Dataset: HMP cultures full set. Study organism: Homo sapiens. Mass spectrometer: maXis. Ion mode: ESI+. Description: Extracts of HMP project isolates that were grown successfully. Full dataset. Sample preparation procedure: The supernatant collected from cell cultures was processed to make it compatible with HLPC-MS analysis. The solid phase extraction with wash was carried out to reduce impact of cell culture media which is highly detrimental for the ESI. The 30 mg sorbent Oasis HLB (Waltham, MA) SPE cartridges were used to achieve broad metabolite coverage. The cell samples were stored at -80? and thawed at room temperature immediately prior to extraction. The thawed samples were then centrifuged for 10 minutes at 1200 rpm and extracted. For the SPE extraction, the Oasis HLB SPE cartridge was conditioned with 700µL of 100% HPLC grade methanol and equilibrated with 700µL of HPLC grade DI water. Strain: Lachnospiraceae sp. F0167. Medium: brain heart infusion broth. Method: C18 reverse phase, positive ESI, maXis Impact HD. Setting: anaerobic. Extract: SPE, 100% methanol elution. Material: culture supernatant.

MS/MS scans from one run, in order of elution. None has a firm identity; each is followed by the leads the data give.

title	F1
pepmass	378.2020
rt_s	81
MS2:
378.207, 11.2;
357.184, 5.5;
279.138, 8.4;
263.137, 18.0 <C14H19N2O3+>;
236.150, 14.8 <C10H22NO5+>;
235.142, 73.6 <C13H19N2O2+>;
230.117, 14.8 <C14H16NO2+>;
197.127, 28.3 <C10H17N2O2+>;
173.092, 42.0 <C7H13N2O3+>;
169.134, 24.7 <C9H17N2O+>;
157.070, 5.4;
155.082, 6.0;
137.081, 5.8 <C5H13O4+>;
136.074, 100.0 <C8H10NO+>;
129.100, 5.5;
127.083, 6.0;
120.081, 17.8;
116.069, 56.0 <C5H10NO2+>
Result: [M+H]+ of C19H27N3O5; a weak lead is Tyr-Val-Pro, CC(C)C(NC(=O)C(N)Cc1ccc(O)cc1)C(=O)N1CCCC1C(=O)O or something close to it. This scan alone may not settle the call. (p = 0.62).
Chance of each structure for C19H27N3O5 [M+H]+: Tyr-Val-Pro, CC(C)C(NC(=O)C(N)Cc1ccc(O)cc1)C(=O)N1CCCC1C(=O)O (0.62); Val-Tyr-Pro, CC(C)C(N)C(=O)NC(Cc1ccc(O)cc1)C(=O)N1CCCC1C(=O)O (0.05); something else (0.33)

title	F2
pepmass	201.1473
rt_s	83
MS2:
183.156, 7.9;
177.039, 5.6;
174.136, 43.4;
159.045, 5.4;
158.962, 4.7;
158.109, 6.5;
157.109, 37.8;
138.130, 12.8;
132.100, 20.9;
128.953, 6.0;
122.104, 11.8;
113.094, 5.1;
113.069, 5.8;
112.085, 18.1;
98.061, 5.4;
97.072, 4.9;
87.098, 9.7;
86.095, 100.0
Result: Precursor loses HCN to 174.136.

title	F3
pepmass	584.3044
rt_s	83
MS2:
584.305, 100.0 <precursor>;
457.252, 5.6;
439.236, 10.4 <C17H35N4O9+>;
438.230, 23.5 <C15H32N7O8+>;
430.228, 14.9;
414.202, 7.0 <C22H28N3O5+>;
410.240, 13.8;
268.128, 8.1;
256.170, 7.7;
244.121, 6.2 <C14H16N2O2+•>;
171.074, 15.7 <C5H9N5O2+•>;
155.082, 21.8 <C7H11N2O2+>;
147.076, 8.5 <C5H11N2O3+>;
143.084, 8.3 <C11H11+>;
130.048, 12.2;
129.100, 10.4;
127.088, 33.3;
86.099, 7.1
Result: Ion C25H42N7O9+, likely [M+H]+ of C25H41N7O9; structure open. This scan alone may not settle the call. (p = 0.75)

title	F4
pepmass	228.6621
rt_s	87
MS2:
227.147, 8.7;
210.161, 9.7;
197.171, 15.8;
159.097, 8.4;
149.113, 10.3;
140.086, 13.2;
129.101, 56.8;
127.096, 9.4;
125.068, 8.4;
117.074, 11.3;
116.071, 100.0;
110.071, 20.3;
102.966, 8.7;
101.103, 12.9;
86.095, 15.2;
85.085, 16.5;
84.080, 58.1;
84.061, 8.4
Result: No annotation.

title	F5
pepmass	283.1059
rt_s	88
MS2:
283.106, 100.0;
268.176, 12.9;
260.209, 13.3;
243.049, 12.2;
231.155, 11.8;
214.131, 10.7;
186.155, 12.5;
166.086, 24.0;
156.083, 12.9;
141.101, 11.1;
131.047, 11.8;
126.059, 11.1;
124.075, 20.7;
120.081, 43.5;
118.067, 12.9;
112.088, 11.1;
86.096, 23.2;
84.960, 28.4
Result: The ion is C14H16N2NaO3+. Another ion of the same compound would help confirm this.

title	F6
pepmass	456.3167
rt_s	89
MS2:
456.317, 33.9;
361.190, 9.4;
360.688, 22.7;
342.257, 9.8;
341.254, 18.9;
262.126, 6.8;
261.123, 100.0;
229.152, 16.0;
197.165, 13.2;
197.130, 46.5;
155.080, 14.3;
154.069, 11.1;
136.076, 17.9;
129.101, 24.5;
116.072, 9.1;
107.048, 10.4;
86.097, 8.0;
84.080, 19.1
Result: Ion C22H42N5O5+, likely [M+H]+ of C22H41N5O5; structure open.

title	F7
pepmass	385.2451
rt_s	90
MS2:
363.092, 7.3;
345.076, 5.7;
335.088, 4.4;
317.081, 7.1;
258.143, 5.9 <C11H20N3O4+>;
256.168, 5.3 <C17H22NO+>;
252.150, 9.5 <C16H18N3+>;
231.079, 4.2;
229.152, 8.9 <C11H21N2O3+>;
224.160, 5.2 <C8H22N3O4+>;
217.121, 5.1;
213.162, 9.7 <C16H21+>;
185.168, 14.3;
174.094, 8.0;
173.093, 100.0 <C7H13N2O3+>;
153.064, 4.1 <C7H9N2O2+>;
110.070, 6.2 <C5H8N3+>;
86.097, 19.8 <C5H12N+>
Result: Tentative composition C18H33N4O5+. (p = 0.57).
Chance of each structure for C18H32N4O5 [M+H]+: CC(C)CC(NC(=O)C(N)C(C)C)C(=O)N1CCCC1C(=O)NCC(=O)O (0.07); CC(C)CC(NC(=O)C(N)C(C)C)C(=O)NCC(=O)N1CCCC1C(=O)O (0.04); CCC(C)C(NC(=O)C(N)C(C)C)C(=O)N1CCCC1C(=O)NCC(=O)O (in silico) (0.04); something else (0.85)

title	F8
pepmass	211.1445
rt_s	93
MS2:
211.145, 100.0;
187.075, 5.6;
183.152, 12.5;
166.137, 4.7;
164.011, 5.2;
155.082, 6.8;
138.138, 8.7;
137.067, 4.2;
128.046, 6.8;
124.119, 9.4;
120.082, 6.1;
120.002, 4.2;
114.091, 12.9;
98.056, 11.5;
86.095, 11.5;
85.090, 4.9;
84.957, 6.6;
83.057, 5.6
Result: Precursor loses C4H8 to 155.082.

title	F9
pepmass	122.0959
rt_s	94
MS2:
122.096, 13.1 <precursor>;
106.956, 2.3;
106.074, 7.0;
105.932, 4.5;
105.069, 100.0 <C8H9+ (loss of NH3)>;
103.051, 7.7;
78.985, 4.3
Result: Tentative composition C8H12N+. This scan alone may not settle the call. (p = 0.86)

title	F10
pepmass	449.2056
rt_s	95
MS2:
449.210, 11.0 <precursor>;
316.128, 70.9 <C16H18N3O4+>;
288.143, 9.6;
247.112, 100.0 <C10H19N2O3S+>;
203.102, 58.6 <C8H15N2O4+>;
185.092, 62.2 <C8H13N2O3+>;
175.107, 41.4 <C7H15N2O3+>;
157.090, 18.5;
141.067, 11.5 <C6H9N2O2+>;
136.070, 8.7;
131.088, 11.2;
130.086, 62.5 <C6H12NO2+>;
129.101, 8.9 <C6H13N2O+>;
116.069, 93.8 <C5H10NO2+>;
110.069, 8.9;
104.052, 99.3 <C4H10NS+>;
86.060, 11.9 <C4H8NO+>;
84.079, 9.5 <C5H10N+>
Result: Likely CSCCC(NC(=O)C(NC(=O)C(N)C(C)O)C(C)O)C(=O)N1CCCC1C(=O)O or a close isomer (C18H32N4O7S, [M+H]+). (p = 0.74).
Chance of each structure for C18H32N4O7S [M+H]+: CSCCC(NC(=O)C(NC(=O)C(N)C(C)O)C(C)O)C(=O)N1CCCC1C(=O)O (0.74); something else (0.26)

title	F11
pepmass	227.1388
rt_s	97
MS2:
227.139, 100.0 <precursor>;
199.143, 7.5 <C10H19N2O2+ (loss of CO)>;
185.123, 1.0;
170.067, 5.3 <C7H10N2O3+•>;
155.083, 0.9;
153.137, 3.1;
143.084, 0.9;
136.116, 1.9;
130.040, 1.0;
129.107, 0.8;
115.090, 1.3;
114.090, 1.7 <C6H12NO+>;
114.057, 3.0;
113.093, 1.1;
87.099, 0.9;
86.094, 15.4;
86.060, 10.0 <C4H8NO+>;
84.080, 1.8 <C5H10N+>
Result: Ion C11H19N2O3+, likely [M+H]+ of C11H18N2O3; structure open. This scan alone may not settle the call. (p = 0.77).
Chance of each structure for C11H18N2O3 [M+H]+: cyclo(L-Leu-L-4-Hyp), CC(C)CC1NC(=O)C2CC(O)CN2C1=O (0.09); CCC(C)C1NC(=O)C2CC(O)CN2C1=O (0.08); something else (0.83)

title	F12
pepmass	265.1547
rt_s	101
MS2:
265.153, 51.0 <precursor>;
263.133, 4.1;
250.139, 5.9;
234.129, 7.0;
227.772, 4.6;
219.148, 4.3 <C13H19N2O+ (loss of CH2O2)>;
167.089, 18.6;
166.085, 100.0 <C9H12NO2+ (loss of C5H9NO)>;
150.059, 4.0;
149.057, 6.2;
142.066, 5.6 <C10H8N+>;
129.102, 7.8 <C6H13N2O+>;
121.083, 11.0;
120.080, 65.8;
114.057, 4.0;
107.049, 6.3 <C7H7O+>;
86.096, 17.4 <C5H12N+>;
84.079, 9.2
Result: Ion C14H21N2O3+, likely [M+H]+ of C14H20N2O3; structure open. This scan alone may not settle the call. (p = 0.87).
Chance of each structure for C14H20N2O3 [M+H]+: 2-(5-aminopentanoylamino)-3-phenylpropanoic acid, NCCCCC(=O)NC(Cc1ccccc1)C(=O)O (0.17); Valylphenylalanine, CC(C)C(N)C(=O)NC(Cc1ccccc1)C(=O)O (0.04); Phenamide, CC(C)(N)CC(=O)NC(Cc1ccccc1)C(=O)O (0.03); something else (0.76)

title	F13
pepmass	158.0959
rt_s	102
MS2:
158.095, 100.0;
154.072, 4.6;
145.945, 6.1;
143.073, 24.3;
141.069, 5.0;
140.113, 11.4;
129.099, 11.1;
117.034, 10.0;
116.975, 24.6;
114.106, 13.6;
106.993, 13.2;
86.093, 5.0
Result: Ion C11H12N+, likely [M+H]+ of C11H11N; structure open.

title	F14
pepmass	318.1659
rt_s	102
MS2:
300.167, 42.8;
286.165, 100.0;
244.164, 43.4 <C11H22N3O3+ (loss of C2H2O3)>;
244.135, 37.8;
227.106, 19.7 <C13H13N3O+•>;
199.180, 41.1 <C11H23N2O+>;
199.145, 19.4 <C10H19N2O2+>;
199.115, 24.3;
173.129, 80.9 <C8H17N2O2+>;
171.149, 33.2 <C9H19N2O+>;
147.042, 22.0 <C7H5N3O+•>;
136.075, 76.0 <C8H10NO+>;
129.101, 54.9 <C6H13N2O+>;
120.082, 61.2;
119.044, 20.1 <C3H7N2O3+>;
86.096, 63.1 <C5H12N+>;
84.081, 30.6 <C5H10N+>;
84.045, 41.5 <C4H6NO+>
Result: Tentative composition C13H24N3O6+. (p = 0.79)

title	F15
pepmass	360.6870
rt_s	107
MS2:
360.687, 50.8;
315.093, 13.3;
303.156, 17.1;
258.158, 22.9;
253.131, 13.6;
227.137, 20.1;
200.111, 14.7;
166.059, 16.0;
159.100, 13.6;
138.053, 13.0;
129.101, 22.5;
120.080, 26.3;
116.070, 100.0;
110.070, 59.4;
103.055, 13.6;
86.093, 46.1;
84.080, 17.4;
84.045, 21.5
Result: Fragments with one fitting formula: 116.070 C5H10NO2+, 103.055 C8H7+, 84.080 C5H10N+, 84.045 C4H6NO+. Possible markers: 84.080 (lysine or pipecolate immonium), 84.045 (glutamate or glutamine fragment).

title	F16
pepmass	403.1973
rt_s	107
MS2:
403.194, 49.9 <precursor>;
401.290, 19.8;
306.145, 35.9 <C15H20N3O4+ (loss of C5H7NO)>;
289.113, 32.0;
285.140, 11.3;
284.139, 77.5 <C16H18N3O2+>;
256.145, 91.9 <C15H18N3O+>;
227.139, 14.9 <C11H19N2O3+>;
211.124, 13.8;
160.096, 11.3;
159.090, 100.0 <C10H11N2+>;
144.081, 21.2 <C10H10N+>;
132.080, 13.3 <C9H10N+>;
130.062, 26.2;
125.068, 36.1;
115.051, 11.5 <C4H7N2O2+>;
86.097, 16.6 <C5H12N+>;
84.079, 12.2
Result: [M+H]+ of C20H26N4O5; a weak lead is CC(O)C(NC(=O)C(Cc1c[nH]c2ccccc12)NC(=O)C1CCCN1)C(=O)O or something close to it. (p = 0.63).
Chance of each structure for C20H26N4O5 [M+H]+: CC(O)C(NC(=O)C(Cc1c[nH]c2ccccc12)NC(=O)C1CCCN1)C(=O)O (0.63); something else (0.37)

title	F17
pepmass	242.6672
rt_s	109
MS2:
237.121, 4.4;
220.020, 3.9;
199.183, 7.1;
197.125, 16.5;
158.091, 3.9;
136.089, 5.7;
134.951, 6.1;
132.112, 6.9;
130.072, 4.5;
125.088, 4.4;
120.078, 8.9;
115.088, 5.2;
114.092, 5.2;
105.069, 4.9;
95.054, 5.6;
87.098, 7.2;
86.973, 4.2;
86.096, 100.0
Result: Not annotated.

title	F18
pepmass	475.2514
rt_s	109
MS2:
400.227, 4.4;
368.692, 8.4;
368.180, 8.0;
360.689, 19.9;
360.157, 4.8;
267.132, 17.4;
251.130, 4.1;
251.083, 35.7;
250.123, 17.3;
249.122, 100.0;
245.187, 7.2;
227.140, 7.6;
136.075, 3.9;
129.099, 5.3;
120.079, 6.8;
110.070, 6.0;
86.093, 6.5;
84.081, 4.5 <C5H10N+>
Result: The ion is C22H36N4NaO6+. This scan alone may not settle the call. (p = 0.92)

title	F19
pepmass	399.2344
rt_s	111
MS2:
399.237, 100.0 <precursor>;
368.694, 4.9;
329.100, 5.7;
306.148, 5.1;
289.122, 3.8;
286.151, 16.7 <C11H20N5O4+>;
284.140, 6.7 <C16H18N3O2+>;
268.136, 5.3;
256.147, 7.2;
251.110, 4.4 <C6H15N6O5+>;
209.092, 6.6 <C10H13N2O3+>;
181.095, 6.9;
171.102, 4.1 <C9H15O3+>;
159.091, 7.3 <C10H11N2+>;
115.086, 5.4 <C5H11N2O+>;
112.085, 4.6;
86.094, 7.1;
84.046, 5.9
Result: Ion C17H31N6O5+, likely [M+H]+ of C17H30N6O5; structure open. This scan alone may not settle the call. (p = 0.74)

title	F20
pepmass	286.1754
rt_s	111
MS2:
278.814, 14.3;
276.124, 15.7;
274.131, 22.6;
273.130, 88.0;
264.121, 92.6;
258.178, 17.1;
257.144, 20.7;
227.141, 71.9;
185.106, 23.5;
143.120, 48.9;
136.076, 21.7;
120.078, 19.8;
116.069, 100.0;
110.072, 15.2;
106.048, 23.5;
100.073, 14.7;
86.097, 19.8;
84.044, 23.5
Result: The ion is C13H24N3O4+. This scan alone may not settle the call. Some main peaks are unassigned, so the spectrum may be mixed.

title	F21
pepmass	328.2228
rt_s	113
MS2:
299.143, 12.2;
229.154, 5.6 <C11H21N2O3+ (loss of C5H9NO)>;
222.101, 4.9;
221.094, 13.1;
213.159, 46.6 <C11H21N2O2+>;
213.127, 6.6 <C15H17O+>;
211.106, 7.6 <C10H15N2O3+>;
186.166, 9.1;
185.165, 100.0 <C10H21N2O+>;
137.071, 4.7 <C7H9N2O+>;
136.075, 41.4 <C8H10NO+>;
119.049, 5.2 <C8H7O+>;
116.070, 87.7 <C5H10NO2+>;
114.041, 6.8;
107.049, 24.4 <C7H7O+>;
104.051, 4.7;
87.100, 5.6;
86.095, 54.0 <C5H12N+>
Result: [M+H]+ of C16H29N3O4; a weak lead is Ile-Val-Pro, CCC(C)C(N)C(=O)NC(C(=O)N1CCCC1C(=O)O)C(C)C or something close to it. Likely class: Carboxylic acids and derivatives. (p = 0.51).
Chance of each structure for C16H29N3O4 [M+H]+: Val-Leu-Pro, CC(C)CC(NC(=O)C(N)C(C)C)C(=O)N1CCCC1C(=O)O (0.17); Val-Ile-Pro, CCC(C)C(NC(=O)C(N)C(C)C)C(=O)N1CCCC1C(=O)O (0.11); Ile-Val-Pro, CCC(C)C(N)C(=O)NC(C(=O)N1CCCC1C(=O)O)C(C)C (0.09); Leu-Val-Pro, CC(C)CC(N)C(=O)NC(C(=O)N1CCCC1C(=O)O)C(C)C (0.07); something else (0.56)

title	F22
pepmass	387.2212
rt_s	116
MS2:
385.236, 5.5;
345.046, 5.3;
286.177, 21.3;
283.147, 5.1;
270.107, 8.8 <C11H16N3O5+>;
256.134, 6.7 <C16H18NO2+>;
230.161, 19.6;
229.154, 100.0 <C11H21N2O3+>;
185.167, 5.1;
175.108, 6.4 <C7H15N2O3+>;
169.132, 10.4 <C9H17N2O+>;
155.080, 10.9 <C7H11N2O2+>;
136.075, 9.2 <C8H10NO+>;
129.097, 5.8;
128.089, 6.2;
120.079, 11.8;
86.096, 8.0 <C5H12N+>;
84.082, 8.4
Result: Ion C17H31N4O6+, likely [M+H]+ of C17H30N4O6; structure open. Likely class: Polypeptides. This scan alone may not settle the call. (p = 0.86)

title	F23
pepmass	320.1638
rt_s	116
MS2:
318.060, 14.0;
299.089, 21.4;
286.163, 30.4;
268.124, 13.6 <C13H20N2O2S+•>;
244.165, 17.3 <C11H22N3O3+ (loss of C2H4OS)>;
241.086, 14.0 <C10H15N3O2S+•>;
173.089, 20.6;
171.115, 73.2;
159.107, 20.6;
150.054, 23.9 <C8H8NO2+>;
144.131, 14.4;
143.117, 100.0 <C7H15N2O+>;
129.100, 29.6;
120.084, 19.3;
110.070, 39.1 <C5H8N3+>;
102.093, 14.0;
86.094, 45.3;
84.081, 16.5 <C5H10N+>
Result: Ion C13H26N3O4S+, likely [M+H]+ of C13H25N3O4S; structure open. This scan alone may not settle the call. (p = 0.91)

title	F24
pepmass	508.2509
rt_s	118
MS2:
508.253, 100.0 <precursor>;
505.246, 2.9;
490.244, 2.9;
437.209, 2.9;
420.206, 5.8;
419.201, 8.2 <C19H27N6O5+ (loss of C3H7NO2)>;
392.211, 3.3;
391.210, 10.5 <C18H27N6O4+>;
228.113, 4.2;
227.113, 27.3;
164.081, 2.9 <C8H10N3O+>;
155.085, 2.2 <C12H11+>;
143.119, 3.4;
120.080, 2.9;
111.076, 3.4;
110.070, 44.4 <C5H8N3+>;
86.097, 8.5 <C5H12N+>;
83.057, 2.8
Result: Ion C22H34N7O7+, likely [M+H]+ of C22H33N7O7; structure open. Likely class: Polypeptides. (p = 0.85).
Chance of each structure for C22H33N7O7 [M+H]+: CC(C)CC(NC(=O)CNC(=O)C1CCC(=O)N1)C(=O)NC(Cc1cnc[nH]1)C(=O)NC(C)C(=O)O (in silico) (0.12); CCC(C)C(NC(=O)CNC(=O)C1CCC(=O)N1)C(=O)NC(Cc1cnc[nH]1)C(=O)NC(C)C(=O)O (in silico) (0.07); something else (0.81)

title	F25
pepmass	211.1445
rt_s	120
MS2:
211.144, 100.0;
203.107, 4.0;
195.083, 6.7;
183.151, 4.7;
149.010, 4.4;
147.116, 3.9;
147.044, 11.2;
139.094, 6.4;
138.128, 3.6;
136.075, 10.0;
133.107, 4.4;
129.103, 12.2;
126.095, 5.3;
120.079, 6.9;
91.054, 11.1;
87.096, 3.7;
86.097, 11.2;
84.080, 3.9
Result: Tentative composition C11H19N2O2+.
